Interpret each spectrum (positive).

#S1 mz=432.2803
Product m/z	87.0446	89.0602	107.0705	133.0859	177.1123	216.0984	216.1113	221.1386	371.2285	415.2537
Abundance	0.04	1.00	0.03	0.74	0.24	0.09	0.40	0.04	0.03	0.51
label	-	C4H9O2+ (*CCOCCO)	-	C6H13O3+ (*CCOCCOCCO)	C8H17O4+ (*CCOCCOCCOCCO)	-	-	C10H21O5+ (*CCOCCOCCOCCOCCO)	-	C18H39O10+ (NH3 lost)
ID: Likely Nonaethylene glycol, OCCOCCOCCOCCOCCOCCOCCOCCOCCO (C18H38O10, [M+NH4]+). Class: Organooxygen compounds. Observed at 204 s.
Ranked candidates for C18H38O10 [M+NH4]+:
- Nonaethylene glycol, OCCOCCOCCOCCOCCOCCOCCOCCOCCO 85%
- not listed 15%

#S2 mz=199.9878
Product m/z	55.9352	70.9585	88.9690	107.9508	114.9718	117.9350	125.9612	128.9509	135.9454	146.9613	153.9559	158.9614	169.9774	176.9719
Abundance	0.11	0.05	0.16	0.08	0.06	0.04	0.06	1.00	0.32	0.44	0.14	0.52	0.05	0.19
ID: Reads as inorganic or metal-containing ion. Observed at 207 s.

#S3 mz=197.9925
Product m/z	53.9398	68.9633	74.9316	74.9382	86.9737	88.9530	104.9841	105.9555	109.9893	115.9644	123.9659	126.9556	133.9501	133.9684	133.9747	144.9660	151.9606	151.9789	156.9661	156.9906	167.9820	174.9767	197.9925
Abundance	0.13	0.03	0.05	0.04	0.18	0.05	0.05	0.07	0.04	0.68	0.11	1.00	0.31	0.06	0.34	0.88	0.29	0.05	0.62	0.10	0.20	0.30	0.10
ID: Reads as inorganic or metal-containing ion. Observed at 209 s.

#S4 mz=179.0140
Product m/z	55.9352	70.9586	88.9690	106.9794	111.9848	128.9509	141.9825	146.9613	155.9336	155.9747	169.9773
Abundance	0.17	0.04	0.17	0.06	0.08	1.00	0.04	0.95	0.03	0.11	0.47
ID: Reads as inorganic or metal-containing ion. Observed at 209 s.

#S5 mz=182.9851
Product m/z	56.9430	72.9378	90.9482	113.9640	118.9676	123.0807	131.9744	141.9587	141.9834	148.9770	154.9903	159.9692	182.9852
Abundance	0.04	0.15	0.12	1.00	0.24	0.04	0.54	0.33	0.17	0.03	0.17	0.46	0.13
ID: Reads as inorganic or metal-containing ion. Observed at 211 s.

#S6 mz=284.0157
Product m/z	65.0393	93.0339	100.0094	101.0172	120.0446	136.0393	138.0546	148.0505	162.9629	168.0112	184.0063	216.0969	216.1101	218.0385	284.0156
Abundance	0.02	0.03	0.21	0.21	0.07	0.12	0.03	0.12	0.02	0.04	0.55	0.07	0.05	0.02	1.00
label	-	C6H5O+ (C4H5N3O2S2 lost)	-	C3H5N2S+ (C7H5NO3S lost)	C7H6NO+ (C3H4N2O2S2 lost)	C7H6NO2+ (C3H4N2OS2 lost)	C7H8NO2+ (C3H2N2OS2 lost)	C7H6N3O+ (C3H4O2S2 lost)	-	C7H6NO2S+ (C3H4N2OS lost)	C7H6NO3S+ (C3H4N2S lost)	-	-	-	C10H10N3O3S2+ precursor
ID: Tentatively N-[4-(1,3-thiazol-2-ylsulfamoyl)phenyl]formamide, O=CNc1ccc(S(=O)(=O)Nc2nccs2)cc1 or a related isomer (C10H9N3O3S2, [M+H]+). Class: Benzene and substituted derivatives. Observed at 212 s.
Ranked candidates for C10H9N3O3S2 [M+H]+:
- N-[4-(1,3-thiazol-2-ylsulfamoyl)phenyl]formamide, O=CNc1ccc(S(=O)(=O)Nc2nccs2)cc1 43%
- not listed 57%

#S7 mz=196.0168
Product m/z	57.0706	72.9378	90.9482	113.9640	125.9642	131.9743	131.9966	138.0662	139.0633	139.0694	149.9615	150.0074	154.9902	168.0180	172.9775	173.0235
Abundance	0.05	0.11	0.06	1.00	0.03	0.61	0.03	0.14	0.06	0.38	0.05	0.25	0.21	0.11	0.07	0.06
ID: Reads as inorganic or metal-containing ion. Observed at 214 s.

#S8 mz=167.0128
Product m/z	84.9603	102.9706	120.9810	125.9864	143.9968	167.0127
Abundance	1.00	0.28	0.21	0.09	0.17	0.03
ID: Reads as inorganic or metal-containing ion. Observed at 217 s.

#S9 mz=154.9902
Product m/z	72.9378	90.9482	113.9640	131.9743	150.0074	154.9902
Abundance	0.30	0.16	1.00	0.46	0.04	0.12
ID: Reads as inorganic or metal-containing ion. Observed at 217 s.

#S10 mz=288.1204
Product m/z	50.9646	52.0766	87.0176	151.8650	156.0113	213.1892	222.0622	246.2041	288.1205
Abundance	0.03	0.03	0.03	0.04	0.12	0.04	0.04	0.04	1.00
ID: Composition C14H19NNaO4+; not identified further. This ion alone may not settle the call. Observed at 221 s.

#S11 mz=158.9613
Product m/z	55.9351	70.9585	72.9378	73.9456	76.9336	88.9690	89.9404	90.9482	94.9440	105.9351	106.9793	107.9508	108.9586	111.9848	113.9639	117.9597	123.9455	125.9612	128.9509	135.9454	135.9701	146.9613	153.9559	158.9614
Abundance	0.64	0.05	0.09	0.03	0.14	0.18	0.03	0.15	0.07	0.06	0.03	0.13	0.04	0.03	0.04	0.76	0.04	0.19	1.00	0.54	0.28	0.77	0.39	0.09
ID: Reads as inorganic or metal-containing ion. Observed at 221 s.

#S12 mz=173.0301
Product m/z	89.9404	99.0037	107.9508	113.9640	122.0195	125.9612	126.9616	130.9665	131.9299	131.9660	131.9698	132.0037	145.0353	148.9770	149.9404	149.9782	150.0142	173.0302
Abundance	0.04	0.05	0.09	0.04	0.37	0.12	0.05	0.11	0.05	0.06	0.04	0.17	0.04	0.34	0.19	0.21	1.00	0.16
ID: Reads as inorganic or metal-containing ion. Observed at 222 s.

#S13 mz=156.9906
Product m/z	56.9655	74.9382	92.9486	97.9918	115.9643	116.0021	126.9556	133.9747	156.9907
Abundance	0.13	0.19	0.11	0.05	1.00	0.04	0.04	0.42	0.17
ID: Reads as inorganic or metal-containing ion. Observed at 222 s.

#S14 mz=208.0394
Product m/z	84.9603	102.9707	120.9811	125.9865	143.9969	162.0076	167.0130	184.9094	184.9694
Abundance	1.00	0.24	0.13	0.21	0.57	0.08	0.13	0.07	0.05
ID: Likely calcium adduct ion: CaC7H10N3O2+. Observed at 223 s.

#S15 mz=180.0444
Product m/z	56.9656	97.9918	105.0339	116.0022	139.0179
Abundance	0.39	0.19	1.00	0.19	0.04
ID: Likely calcium adduct ion: CaC6H10N3O+. This scan alone may not settle the call. Observed at 224 s.

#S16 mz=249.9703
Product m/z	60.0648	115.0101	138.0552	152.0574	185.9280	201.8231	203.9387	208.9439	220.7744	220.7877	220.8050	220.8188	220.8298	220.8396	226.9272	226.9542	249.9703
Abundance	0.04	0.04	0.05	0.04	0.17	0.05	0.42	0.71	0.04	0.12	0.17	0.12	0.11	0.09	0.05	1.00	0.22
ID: Reads as inorganic or metal-containing ion. Observed at 224 s.

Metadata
This injection: run type: pooled QC; method: laboratory 8
Dataset: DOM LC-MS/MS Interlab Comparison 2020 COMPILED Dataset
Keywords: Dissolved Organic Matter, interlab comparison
